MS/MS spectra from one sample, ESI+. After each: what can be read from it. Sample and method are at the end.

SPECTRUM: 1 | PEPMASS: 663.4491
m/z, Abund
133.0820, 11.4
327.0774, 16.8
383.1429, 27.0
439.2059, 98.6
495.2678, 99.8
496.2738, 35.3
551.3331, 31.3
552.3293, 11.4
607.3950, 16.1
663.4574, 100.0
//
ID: Likely Tris(2,4-di-tert-butylphenyl)phosphate, CC(C)(C)c1ccc(OP(=O)(Oc2ccc(C(C)(C)C)cc2C(C)(C)C)Oc2ccc(C(C)(C)C)cc2C(C)(C)C)c(C(C)(C)C)c1 (C42H63O4P, [M+H]+). RT = 25.7 min

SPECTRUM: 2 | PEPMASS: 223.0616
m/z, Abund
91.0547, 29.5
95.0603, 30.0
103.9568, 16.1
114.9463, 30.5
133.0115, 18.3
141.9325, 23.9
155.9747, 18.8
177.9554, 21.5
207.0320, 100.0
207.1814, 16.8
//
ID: Low-mass fragments fit 95.0603 C5H7N2+, 91.0547 C7H7+. Often a marker: 91.0547 (benzyl or tropylium); isomers are possible. No formula scored well. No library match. RT = 26.2 min

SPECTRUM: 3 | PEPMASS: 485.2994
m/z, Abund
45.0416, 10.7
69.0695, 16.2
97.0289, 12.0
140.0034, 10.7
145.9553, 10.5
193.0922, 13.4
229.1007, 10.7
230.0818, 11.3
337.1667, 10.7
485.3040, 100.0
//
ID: Tentative composition C28H46KO4+. Another ion of the same compound would help confirm this. RT = 25.4 min

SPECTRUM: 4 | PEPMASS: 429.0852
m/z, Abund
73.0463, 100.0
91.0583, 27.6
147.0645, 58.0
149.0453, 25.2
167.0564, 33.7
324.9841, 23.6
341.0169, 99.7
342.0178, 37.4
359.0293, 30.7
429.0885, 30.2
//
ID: Reads as siloxane background ion. This scan alone may not settle the call. RT = 26.2 min

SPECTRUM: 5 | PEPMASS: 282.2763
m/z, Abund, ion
55.0538, 59.2, C4H7+
57.0699, 100.0, C4H9+
73.0650, 17.3, C4H9O+
83.0504, 18.1, 
83.0873, 23.8, 
89.0575, 19.1, 
97.0640, 28.2, C6H9O+
111.1173, 26.9, C8H15+
142.1211, 18.3, C8H16NO+
247.2410, 18.1, C18H31+ (H2O + NH3 lost)
//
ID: Tentative composition C18H36NO+. RT = 26.5 min

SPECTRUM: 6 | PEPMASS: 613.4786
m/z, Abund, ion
81.0702, 24.1, C6H9+
95.0852, 17.5, C7H11+
109.1011, 18.7, C8H13+
121.1007, 15.3, C9H13+
133.1015, 16.8, C10H13+
135.1166, 17.8, C10H15+
145.1034, 15.9, 
147.1206, 22.8, 
335.2566, 23.3, C21H35O3+
613.4824, 100.0, precursor
//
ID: Tentative composition C39H65O5+. RT = 23.4 min

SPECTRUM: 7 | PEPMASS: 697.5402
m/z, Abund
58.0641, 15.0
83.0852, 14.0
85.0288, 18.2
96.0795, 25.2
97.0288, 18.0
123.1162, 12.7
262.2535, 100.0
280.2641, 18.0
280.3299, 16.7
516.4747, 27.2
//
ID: Tentative composition C40H74NO8+. What was isolated is the M+1 isotope of that ion. RT = 25.9 min

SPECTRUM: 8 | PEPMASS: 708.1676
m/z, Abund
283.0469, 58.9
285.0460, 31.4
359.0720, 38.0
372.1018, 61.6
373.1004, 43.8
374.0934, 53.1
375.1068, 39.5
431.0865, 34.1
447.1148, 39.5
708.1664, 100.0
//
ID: No formula scored well. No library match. RT = 26.3 min

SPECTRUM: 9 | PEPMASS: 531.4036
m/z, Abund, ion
71.0840, 24.2, 
73.0297, 24.7, 
77.0050, 13.6, C2H5OS+
97.1021, 19.8, C7H13+
104.9989, 49.7, 
111.1167, 12.8, C8H15+
119.0858, 100.0, C9H11+
169.1958, 20.1, C12H25+
291.1949, 14.4, C18H27O3+
345.2072, 32.6, C18H33O4S+
//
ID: Tentatively CCCCCCCCCCCCOC(=O)CCSCCC(=O)OCCCCCCC(O)CCCCC or a related isomer (C30H58O5S, [M+H]+). RT = 24.3 min.
Ranked candidates for C30H58O5S [M+H]+: 30% Didodecyl 3,3'-sulphinylbispropionate, CCCCCCCCCCCCOC(=O)CC[S+]([O-])CCC(=O)OCCCCCCCCCCCC | 10% CCCCCCCCCCCCOC(=O)CCSCCC(=O)OCCCCCCC(O)CCCCC | 60% other

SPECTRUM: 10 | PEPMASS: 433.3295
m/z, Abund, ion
45.0332, 9.7, C2H5O+
56.0418, 10.9, 
69.0698, 23.9, C5H9+
81.0700, 13.6, C6H9+
95.0855, 11.5, C7H11+
135.0451, 9.9, 
137.0577, 15.3, 
153.0537, 100.0, C8H9O3+
179.0698, 10.6, C10H11O3+
415.3155, 12.8, 
//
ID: Composition C27H45O4+; not identified further. This scan alone may not settle the call. RT = 24.5 min

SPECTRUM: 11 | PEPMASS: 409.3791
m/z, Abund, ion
81.0697, 42.3, C6H9+
87.0264, 26.1, 
95.0841, 92.2, C7H11+
101.0447, 22.0, 
109.1010, 53.1, C8H13+
135.1142, 31.3, 
137.1322, 100.0, C10H17+
195.1197, 21.7, 
215.1784, 20.8, C16H23+
409.3779, 38.2, precursor
//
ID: Tentative composition C30H49+. This scan alone may not settle the call. RT = 26.5 min

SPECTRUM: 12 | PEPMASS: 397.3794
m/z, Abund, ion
81.0687, 24.2, C6H9+
95.0858, 38.9, C7H11+
107.0846, 34.7, C8H11+
109.1002, 50.6, C8H13+
135.1145, 14.9, 
147.1166, 16.3, C11H15+
149.1312, 40.1, C11H17+
161.1333, 28.4, C12H17+
175.1485, 19.1, C13H19+
397.3821, 100.0, precursor
//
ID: Tentative composition C29H49+. RT = 23.8 min

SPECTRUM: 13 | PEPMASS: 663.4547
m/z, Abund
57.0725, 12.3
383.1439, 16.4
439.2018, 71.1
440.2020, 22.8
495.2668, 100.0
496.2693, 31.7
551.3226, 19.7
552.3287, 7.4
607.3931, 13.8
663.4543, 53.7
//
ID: Mass differences fit C4H8 to 607.3931. No formula scored well. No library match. RT = 26.4 min

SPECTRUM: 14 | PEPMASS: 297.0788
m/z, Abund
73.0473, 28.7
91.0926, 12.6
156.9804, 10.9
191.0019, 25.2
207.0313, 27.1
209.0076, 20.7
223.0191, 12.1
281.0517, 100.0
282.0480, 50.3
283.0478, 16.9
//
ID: No formula scored well. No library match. RT = 26.3 min

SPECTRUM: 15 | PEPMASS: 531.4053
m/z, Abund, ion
57.0703, 36.8, C4H9+
71.0850, 19.1, C5H11+
73.0280, 31.3, C3H5O2+
85.1009, 14.5, C6H13+
97.0998, 11.5, C7H13+
99.1159, 11.0, C7H15+
105.0005, 100.0, C3H5O2S+
123.0096, 22.3, C3H7O3S+
345.2090, 17.6, C18H33O4S+
531.4078, 12.6, precursor
//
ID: Likely CCCCCCCCCCCCOC(=O)CCSCCC(=O)OCCCCCCC(O)CCCCC or a close isomer (C30H58O5S, [M+H]+). Class: Carboxylic acids and derivatives. RT = 24.9 min.
Ranked candidates for C30H58O5S [M+H]+: 30% Didodecyl 3,3'-sulphinylbispropionate, CCCCCCCCCCCCOC(=O)CC[S+]([O-])CCC(=O)OCCCCCCCCCCCC | 5% CCCCCCCCCCCCOC(=O)CCSCCC(=O)OCCCCCCC(O)CCCCC | 4% CCCCCCCCCCCCOC(=O)CCSCC(O)C(=O)OCCCCCCCCCCCC | 3% CC(C)CCCCCCCCCOC(=O)CC[S+]([O-])CCC(=O)OCCCCCCCCCC(C)C (in silico) | 3% CCCCCCCCCCCCOC(=O)CCSCCC(=O)OCCCCCCCCCCCCO (in silico) | 55% other

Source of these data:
Source: Nepenthes x ventrata
Mass spectrometer: Bruker Daltonics maXis series
Preparation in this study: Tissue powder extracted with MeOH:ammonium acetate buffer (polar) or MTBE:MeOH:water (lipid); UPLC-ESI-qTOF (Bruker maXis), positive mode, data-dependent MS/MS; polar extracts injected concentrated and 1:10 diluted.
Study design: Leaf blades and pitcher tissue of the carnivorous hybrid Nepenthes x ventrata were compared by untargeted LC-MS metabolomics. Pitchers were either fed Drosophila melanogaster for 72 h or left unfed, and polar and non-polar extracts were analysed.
Treatment: fed Drosophila melanogaster
Method: diluted 1:10 injection, positive mode
Time: 72 h
Material: leaf blade
Extract: polar (methanol buffer)
Dataset: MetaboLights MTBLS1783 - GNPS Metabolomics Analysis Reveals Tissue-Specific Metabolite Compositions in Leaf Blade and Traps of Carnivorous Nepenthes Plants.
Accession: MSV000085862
